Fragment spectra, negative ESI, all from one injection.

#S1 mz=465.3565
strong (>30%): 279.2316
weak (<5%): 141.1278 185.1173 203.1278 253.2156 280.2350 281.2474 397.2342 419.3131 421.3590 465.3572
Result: Likely formula C28H50O5 ([M-H]-, ion C28H49O5-). Estimated probability 0.75. RT = 2.6 min Collision energy 35.
Peaks:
  465.3572: precursor
  279.2316: C18H31O2-
  185.1173: C10H17O3-

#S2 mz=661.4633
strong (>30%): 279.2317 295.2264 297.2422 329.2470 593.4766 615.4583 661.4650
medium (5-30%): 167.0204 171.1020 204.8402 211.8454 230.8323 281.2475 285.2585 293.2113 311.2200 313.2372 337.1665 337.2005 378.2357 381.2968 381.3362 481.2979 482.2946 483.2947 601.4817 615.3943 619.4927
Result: Mass differences fit CH2O2 to 615.4583. Ranked ion formulas (unconfirmed): C34H65N2O10- 0.15. RT = 2.6 min Collision energy 35.

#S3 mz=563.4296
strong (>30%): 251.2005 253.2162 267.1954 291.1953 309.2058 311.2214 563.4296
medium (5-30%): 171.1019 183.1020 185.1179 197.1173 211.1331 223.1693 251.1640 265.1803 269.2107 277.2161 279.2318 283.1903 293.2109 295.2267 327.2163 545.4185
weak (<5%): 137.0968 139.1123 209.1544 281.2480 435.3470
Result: Likely formula C34H60O6 ([M-H]-, ion C34H59O6-). Estimated probability 0.84. RT = 2.8 min Collision energy 35.
Peaks:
  563.4296: precursor
  545.4185: C34H57O5- (loss of H2O)
  435.3470: C27H47O4-
  327.2163: C18H31O5-
  311.2214: C18H31O4-
  309.2058: C18H29O4-
  295.2267: C18H31O3-
  293.2109: C18H29O3-
  291.1953: C18H27O3-
  283.1903: C16H27O4-
  281.2480: C18H33O2-
  279.2318: C18H31O2-
  277.2161: C18H29O2-
  269.2107: C16H29O3-
  267.1954: C16H27O3-
  265.1803: C16H25O3-
  253.2162: C16H29O2-
  251.2005: C16H27O2-
  251.1640: C15H23O3-
  223.1693: C14H23O2-
  211.1331: C12H19O3-
  197.1173: C11H17O3-
  185.1179: C10H17O3-
  183.1020: C10H15O3-
  171.1019: C9H15O3-

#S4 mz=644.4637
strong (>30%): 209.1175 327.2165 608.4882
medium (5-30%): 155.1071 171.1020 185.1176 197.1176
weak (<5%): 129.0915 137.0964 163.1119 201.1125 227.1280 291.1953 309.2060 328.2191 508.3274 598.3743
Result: Mass differences fit HCl to 608.4882. Ranked ion formulas (unconfirmed): C36H67ClNO6- 0.09. RT = 2.8 min Collision energy 35.

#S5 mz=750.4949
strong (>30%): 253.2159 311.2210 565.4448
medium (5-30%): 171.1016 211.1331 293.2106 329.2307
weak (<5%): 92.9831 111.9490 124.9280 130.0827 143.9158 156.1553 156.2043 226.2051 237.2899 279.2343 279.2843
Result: Ranked ion formulas (unconfirmed): C45H68NO8- 0.49. RT = 2.8 min Collision energy 35.

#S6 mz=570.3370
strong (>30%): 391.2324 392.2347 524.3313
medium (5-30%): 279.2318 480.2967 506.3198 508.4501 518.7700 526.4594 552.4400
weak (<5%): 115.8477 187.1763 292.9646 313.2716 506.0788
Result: Tentative composition C26H53NO10P-. This ion alone may not settle the call. Estimated probability 0.62. RT = 2.8 min Collision energy 35.
Peaks:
  524.3313: C25H51NO8P- (loss of CH2O2)
  506.3198: C25H49NO7P- (loss of CH2O2 + H2O)
  480.2967: C26H42NO7- (loss of H11O3P)
  313.2716: C19H37O3-
  279.2318: C18H31O2-

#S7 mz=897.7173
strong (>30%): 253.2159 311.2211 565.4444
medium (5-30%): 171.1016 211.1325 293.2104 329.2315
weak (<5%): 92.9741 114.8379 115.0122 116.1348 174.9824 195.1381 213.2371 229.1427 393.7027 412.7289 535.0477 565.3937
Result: Tentative composition C56H97O8-. Estimated probability 0.62. RT = 2.8 min Collision energy 35.
Peaks:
  565.4444: C34H61O6-
  329.2315: C18H33O5-
  311.2211: C18H31O4-
  293.2104: C18H29O3-
  253.2159: C16H29O2-
  211.1325: C12H19O3-
  171.1016: C9H15O3-

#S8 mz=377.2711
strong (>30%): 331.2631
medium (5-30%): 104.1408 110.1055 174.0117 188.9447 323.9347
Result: Tentative composition C23H37O4-. Estimated probability 0.66. RT = 2.9 min Collision energy 35.
Peaks:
  331.2631: C22H35O2- (loss of CH2O2)

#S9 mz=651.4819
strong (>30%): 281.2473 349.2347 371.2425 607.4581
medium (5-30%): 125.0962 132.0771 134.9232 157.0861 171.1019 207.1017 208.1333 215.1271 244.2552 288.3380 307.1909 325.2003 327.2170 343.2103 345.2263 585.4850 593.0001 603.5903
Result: Tentative composition C38H67O8-. This ion alone may not settle the call. Estimated probability 0.66. RT = 3.0 min Collision energy 35.
Peaks:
  607.4581: C36H63O7- (loss of C2H4O)
  371.2425: C20H35O6-
  349.2347: C21H33O4-
  345.2263: C18H33O6-
  343.2103: C18H31O6-
  327.2170: C18H31O5-
  325.2003: C18H29O5-
  307.1909: C18H27O4-
  281.2473: C18H33O2-
  215.1271: C11H19O4-
  207.1017: C12H15O3-
  171.1019: C9H15O3-
  157.0861: C8H13O3-
  125.0962: C8H13O-

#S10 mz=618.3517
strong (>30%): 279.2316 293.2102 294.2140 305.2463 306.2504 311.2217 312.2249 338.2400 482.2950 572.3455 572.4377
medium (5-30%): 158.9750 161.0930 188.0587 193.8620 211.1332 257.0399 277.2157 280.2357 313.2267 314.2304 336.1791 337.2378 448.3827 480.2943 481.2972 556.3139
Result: Tentative composition C28H58ClNO9P-. This ion alone may not settle the call. Estimated probability 0.73. The spectrum may be mixed. RT = 3.0 min Collision energy 35.
Peaks:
  572.3455: C27H56ClNO7P- (loss of CH2O2)
  556.3139: C26H52ClNO7P- (loss of C2H6O2)
  337.2378: C20H33O4-
  336.1791: C18H26NO5-
  311.2217: C18H31O4-
  305.2463: C20H33O2-
  293.2102: C18H29O3-
  279.2316: C18H31O2-
  277.2157: C18H29O2-
  211.1332: C12H19O3-

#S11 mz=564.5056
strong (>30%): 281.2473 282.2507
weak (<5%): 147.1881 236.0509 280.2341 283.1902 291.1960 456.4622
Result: Ion formula C36H67O4-; adduct and structure open. The selected precursor is its M+1 isotope peak. Estimated probability 0.93. RT = 3.0 min Collision energy 35.

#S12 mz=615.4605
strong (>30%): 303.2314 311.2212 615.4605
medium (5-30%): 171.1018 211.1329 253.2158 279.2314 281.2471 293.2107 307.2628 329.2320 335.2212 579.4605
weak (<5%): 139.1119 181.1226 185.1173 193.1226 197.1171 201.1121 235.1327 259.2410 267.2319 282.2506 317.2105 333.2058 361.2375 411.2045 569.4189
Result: Tentative composition C36H64NaO6-. This ion alone may not settle the call. Estimated probability 0.88. RT = 3.0 min Collision energy 35.
Peaks:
  615.4605: precursor
  211.1329: C12H19O3-
  171.1018: C9H15O3-

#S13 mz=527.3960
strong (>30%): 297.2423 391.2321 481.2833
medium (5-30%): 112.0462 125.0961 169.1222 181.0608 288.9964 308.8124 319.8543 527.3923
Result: Ion formula C30H55O7-; adduct and structure open. A better scan would help confirm this. Some main peaks are unassigned, so the spectrum may be mixed. RT = 3.1 min Collision energy 35.

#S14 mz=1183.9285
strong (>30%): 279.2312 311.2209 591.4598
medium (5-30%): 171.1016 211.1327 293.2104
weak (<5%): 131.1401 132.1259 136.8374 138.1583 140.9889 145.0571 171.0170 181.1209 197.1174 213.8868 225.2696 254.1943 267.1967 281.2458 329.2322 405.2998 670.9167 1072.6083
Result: Tentative composition C72H127O12-. This ion alone may not settle the call. Estimated probability 0.73. RT = 3.1 min Collision energy 35.
Peaks:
  311.2209: C18H31O4-
  293.2104: C18H29O3-
  279.2312: C18H31O2-
  211.1327: C12H19O3-
  171.1016: C9H15O3-

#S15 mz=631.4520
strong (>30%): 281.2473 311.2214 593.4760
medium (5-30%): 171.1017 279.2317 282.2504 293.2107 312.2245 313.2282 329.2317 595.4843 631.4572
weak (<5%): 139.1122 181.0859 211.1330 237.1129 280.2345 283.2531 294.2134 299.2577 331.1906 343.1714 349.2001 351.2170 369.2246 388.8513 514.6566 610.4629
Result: Tentative composition C36H64NaO7-. This ion alone may not settle the call. Some main peaks are unassigned, so the spectrum may be mixed. RT = 3.1 min Collision energy 35.

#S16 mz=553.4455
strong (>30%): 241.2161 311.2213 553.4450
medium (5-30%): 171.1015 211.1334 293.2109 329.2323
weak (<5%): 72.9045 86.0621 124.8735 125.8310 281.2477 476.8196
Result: Tentative composition C33H61O6-. This ion alone may not settle the call. Estimated probability 0.83. RT = 3.2 min Collision energy 35.
Peaks:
  553.4450: precursor
  329.2323: C18H33O5-
  311.2213: C18H31O4-
  293.2109: C18H29O3-
  281.2477: C18H33O2-
  241.2161: C15H29O2-
  211.1334: C12H19O3-
  171.1015: C9H15O3-

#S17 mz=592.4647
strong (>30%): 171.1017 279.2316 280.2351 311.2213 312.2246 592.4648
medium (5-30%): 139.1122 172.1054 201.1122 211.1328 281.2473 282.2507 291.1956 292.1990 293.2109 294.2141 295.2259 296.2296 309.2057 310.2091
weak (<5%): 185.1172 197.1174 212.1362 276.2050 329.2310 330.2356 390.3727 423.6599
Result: Tentative composition C36H63O6-. The selected precursor is its M+1 isotope peak. Estimated probability 0.68. RT = 3.3 min Collision energy 35.

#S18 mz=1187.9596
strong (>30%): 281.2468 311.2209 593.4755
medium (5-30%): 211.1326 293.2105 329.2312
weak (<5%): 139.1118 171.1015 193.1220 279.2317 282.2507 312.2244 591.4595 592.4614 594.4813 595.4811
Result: Ion formula C72H131O12-; adduct and structure open. This ion alone may not settle the call. Estimated probability 0.98. RT = 3.3 min Collision energy 35.
Peaks:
  329.2312: C18H33O5-
  311.2209: C18H31O4-
  293.2105: C18H29O3-
  281.2468: C18H33O2-
  211.1326: C12H19O3-

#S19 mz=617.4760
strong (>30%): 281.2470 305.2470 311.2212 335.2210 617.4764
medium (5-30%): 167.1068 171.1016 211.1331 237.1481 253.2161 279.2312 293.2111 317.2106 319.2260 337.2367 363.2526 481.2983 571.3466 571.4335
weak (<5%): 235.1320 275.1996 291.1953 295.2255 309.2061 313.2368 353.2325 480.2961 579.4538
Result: Likely formula C36H62O4 ([M+CH3COO]-, ion C38H65O6-). This ion alone may not settle the call. Estimated probability 0.77. RT = 3.3 min Collision energy 35.
Peaks:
  617.4764: precursor
  571.4335: C36H59O5- (loss of C2H6O)
  363.2526: C22H35O4-
  337.2367: C20H33O4-
  335.2210: C20H31O4-
  319.2260: C20H31O3-
  317.2106: C20H29O3-
  313.2368: C18H33O4-
  311.2212: C18H31O4-
  309.2061: C18H29O4-
  305.2470: C20H33O2-
  295.2255: C18H31O3-
  293.2111: C18H29O3-
  291.1953: C18H27O3-
  281.2470: C18H33O2-
  279.2312: C18H31O2-
  275.1996: C18H27O2-
  253.2161: C16H29O2-
  237.1481: C14H21O3-
  235.1320: C14H19O3-
  211.1331: C12H19O3-
  171.1016: C9H15O3-
  167.1068: C10H15O2-

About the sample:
Organism or sample type: Homo sapiens
MS platform: Obitrap ID-X Tribrid
Clinical group: deceased body donor
Time: 872 days post-mortem
Material: tibial bone
Method: HILIC, negative ESI, metabolomics
Decomposition stage: Skeletonised
Project: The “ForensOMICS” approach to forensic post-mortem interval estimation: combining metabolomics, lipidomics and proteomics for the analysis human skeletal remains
